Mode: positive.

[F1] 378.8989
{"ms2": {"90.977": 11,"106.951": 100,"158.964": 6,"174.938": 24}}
Reads as inorganic or metal-containing ion. tR 0.6 min.

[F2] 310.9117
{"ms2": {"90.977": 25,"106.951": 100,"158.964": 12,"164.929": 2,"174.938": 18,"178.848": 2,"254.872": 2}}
Reads as inorganic or metal-containing ion. tR 0.6 min.

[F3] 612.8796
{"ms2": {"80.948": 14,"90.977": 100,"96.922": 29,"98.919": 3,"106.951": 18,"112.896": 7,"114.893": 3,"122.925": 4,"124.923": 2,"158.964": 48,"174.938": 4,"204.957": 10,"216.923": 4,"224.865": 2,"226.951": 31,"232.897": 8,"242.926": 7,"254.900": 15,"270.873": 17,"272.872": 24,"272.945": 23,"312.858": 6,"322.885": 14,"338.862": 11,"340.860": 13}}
Reads as inorganic or metal-containing ion. tR 0.6 min.

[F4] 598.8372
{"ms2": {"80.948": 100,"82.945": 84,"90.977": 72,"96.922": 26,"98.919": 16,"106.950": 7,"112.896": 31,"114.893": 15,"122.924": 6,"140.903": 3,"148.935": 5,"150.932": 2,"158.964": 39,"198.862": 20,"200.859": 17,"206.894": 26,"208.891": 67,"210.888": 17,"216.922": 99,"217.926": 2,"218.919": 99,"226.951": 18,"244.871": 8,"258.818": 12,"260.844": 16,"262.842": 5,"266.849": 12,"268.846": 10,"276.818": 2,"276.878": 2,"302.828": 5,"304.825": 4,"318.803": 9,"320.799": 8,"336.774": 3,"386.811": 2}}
Reads as inorganic or metal-containing ion. tR 0.6 min.

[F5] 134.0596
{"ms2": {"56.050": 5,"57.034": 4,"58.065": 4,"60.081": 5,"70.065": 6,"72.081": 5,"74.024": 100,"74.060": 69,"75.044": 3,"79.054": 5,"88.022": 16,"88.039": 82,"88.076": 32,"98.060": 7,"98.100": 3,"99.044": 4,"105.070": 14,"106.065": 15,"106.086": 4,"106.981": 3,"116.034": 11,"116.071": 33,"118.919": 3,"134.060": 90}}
Ion formula C8H8NO+; adduct and structure open. tR 0.6 min.

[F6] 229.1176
{"ms2": {"57.070": 1,"81.070": 1,"95.085": 1,"139.087": [45, "C7H11N2O+ loss of C3H6O3"],"140.094": 1,"172.952": 1,"187.917": 3,"205.927": 2,"206.891": 1,"211.109": 3,"229.118": [100, "C10H17N2O4+ (precursor)"]}}
Best ion formula, uncertain: C10H17N2O4+. tR 0.6 min.
Chance of each structure for C10H16N2O4 [M+H]+: CCc1ncc(C2OC(CO)C(O)C2O)[nH]1 (in silico), p=11%; CCc1cnc(C2OC(CO)C(O)C2O)[nH]1 (in silico), p=4%; CC1=CN(C2CC(O)C(CO)O2)C(=O)NC1, p=3%; not listed, p=82%

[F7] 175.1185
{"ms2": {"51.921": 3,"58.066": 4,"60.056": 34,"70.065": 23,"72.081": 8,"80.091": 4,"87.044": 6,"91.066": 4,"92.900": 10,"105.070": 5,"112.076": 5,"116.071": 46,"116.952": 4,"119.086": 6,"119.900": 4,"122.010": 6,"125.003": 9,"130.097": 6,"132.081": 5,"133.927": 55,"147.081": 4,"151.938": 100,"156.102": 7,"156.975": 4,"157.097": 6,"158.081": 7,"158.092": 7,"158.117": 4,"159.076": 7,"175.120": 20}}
Ion formula C6H15N4O2+; adduct and structure open. tR 0.6 min.

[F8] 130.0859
{"ms2": {"55.055": 3,"56.050": 3,"57.034": 4,"58.065": 3,"69.070": 2,"71.049": 2,"83.049": 2,"84.044": [100, "C4H6NO+ loss of C2H6O"],"84.081": 2,"85.028": 2,"86.060": 2,"101.107": 5,"112.076": 3,"112.099": 23,"113.000": 6,"113.103": 2,"130.086": [10, "C6H12NO2+ (precursor)"]}}
Tentatively Pipecolic acid, O=C(O)C1CCCCN1 (C6H11NO2, [M+H]+). Class: Carboxylic acids and derivatives. tR 0.6 min.
Chance of each structure for C6H11NO2 [M+H]+: Pipecolic acid, O=C(O)C1CCCCN1, p=62%; not listed, p=38%

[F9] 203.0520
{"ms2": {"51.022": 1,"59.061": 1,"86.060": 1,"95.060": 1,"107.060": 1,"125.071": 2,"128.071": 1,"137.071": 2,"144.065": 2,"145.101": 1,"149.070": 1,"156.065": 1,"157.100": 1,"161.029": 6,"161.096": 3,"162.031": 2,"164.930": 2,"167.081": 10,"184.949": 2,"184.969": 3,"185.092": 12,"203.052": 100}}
Best ion formula, uncertain: C6H12NaO6+. A better scan would help confirm this. tR 0.7 min.

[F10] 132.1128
{"ms2": {"55.055": [5, "C4H7+ loss of CH7N3O"],"70.065": 2,"72.081": [39, "C4H10N+ loss of CH4N2O"],"72.937": 10,"73.039": 2,"84.015": 4,"86.060": [4, "C4H8NO+ loss of CH6N2"],"86.097": 3,"89.107": 2,"90.948": 3,"93.020": 2,"98.060": 69,"113.964": 8,"114.091": 4,"115.087": [100, "C5H11N2O+ loss of NH3"],"132.113": [5, "C5H14N3O+ (precursor)"]}}
Tentatively N-carbamoylputrescine, NCCCCNC(N)=O (C5H13N3O, [M+H]+). Class: Carboximidic acids and derivatives. tR 0.7 min.
Chance of each structure for C5H13N3O [M+H]+: N-carbamoylputrescine, NCCCCNC(N)=O, p=68%; not listed, p=32%

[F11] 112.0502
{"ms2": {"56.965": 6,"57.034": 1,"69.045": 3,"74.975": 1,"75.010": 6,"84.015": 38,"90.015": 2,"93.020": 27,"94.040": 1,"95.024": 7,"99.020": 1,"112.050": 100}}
C4H6N3O+; most likely C4H5N3O as [M+H]+. No structure assigned. tR 0.7 min.

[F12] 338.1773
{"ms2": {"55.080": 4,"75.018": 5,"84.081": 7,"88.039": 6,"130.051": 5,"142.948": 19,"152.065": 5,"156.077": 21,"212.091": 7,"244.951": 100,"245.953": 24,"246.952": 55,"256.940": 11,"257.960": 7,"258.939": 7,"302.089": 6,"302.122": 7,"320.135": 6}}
Fragments with one fitting formula: 88.039 C3H6NO2+, 84.081 C5H10N+. tR 0.7 min.

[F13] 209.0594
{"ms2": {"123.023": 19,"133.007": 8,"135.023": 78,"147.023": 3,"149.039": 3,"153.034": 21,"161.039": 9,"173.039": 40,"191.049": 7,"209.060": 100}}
Probably not a sample metabolite as such: calcium adduct ion, CaC8H13N2O2+. A better scan would help confirm this. tR 0.7 min.

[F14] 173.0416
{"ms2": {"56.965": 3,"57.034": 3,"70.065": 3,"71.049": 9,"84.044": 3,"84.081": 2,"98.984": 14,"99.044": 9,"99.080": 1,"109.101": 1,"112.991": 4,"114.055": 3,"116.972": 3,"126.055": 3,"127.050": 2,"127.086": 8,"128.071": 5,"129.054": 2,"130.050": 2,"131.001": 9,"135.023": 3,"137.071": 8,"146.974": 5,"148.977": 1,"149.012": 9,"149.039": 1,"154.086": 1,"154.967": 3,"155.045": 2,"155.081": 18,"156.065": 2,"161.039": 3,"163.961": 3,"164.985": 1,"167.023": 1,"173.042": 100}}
Fragments with one fitting formula: 127.050 C5H7N2O2+, 71.049 C4H7O+, 57.034 C3H5O+. tR 0.7 min.

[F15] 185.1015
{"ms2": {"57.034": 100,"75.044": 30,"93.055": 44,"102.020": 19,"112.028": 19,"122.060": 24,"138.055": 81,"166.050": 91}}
Ion formula C6H17O6+; adduct and structure open. Another ion of the same compound would help confirm this. tR 0.7 min.

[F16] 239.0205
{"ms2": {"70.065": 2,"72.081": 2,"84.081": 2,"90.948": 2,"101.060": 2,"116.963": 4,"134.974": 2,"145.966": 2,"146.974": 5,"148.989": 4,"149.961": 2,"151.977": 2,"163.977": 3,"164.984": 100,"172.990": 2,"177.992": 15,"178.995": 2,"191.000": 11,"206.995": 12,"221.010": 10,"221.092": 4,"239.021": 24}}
Probably not a sample metabolite as such: iron adduct ion, FeC6H15O6+. tR 0.7 min.

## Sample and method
Sample origin: Ceratotherium simum
MS platform: Q Exactive
Preparation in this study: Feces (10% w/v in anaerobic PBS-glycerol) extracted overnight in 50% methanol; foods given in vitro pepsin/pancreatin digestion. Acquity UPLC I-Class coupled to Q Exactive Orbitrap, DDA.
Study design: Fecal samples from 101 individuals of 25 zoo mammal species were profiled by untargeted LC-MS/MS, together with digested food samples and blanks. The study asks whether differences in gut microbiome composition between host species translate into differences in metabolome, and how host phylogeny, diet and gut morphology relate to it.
Extract: 50% methanol
Method: LC-MS/MS, Q Exactive, DDA
Material: feces
Study: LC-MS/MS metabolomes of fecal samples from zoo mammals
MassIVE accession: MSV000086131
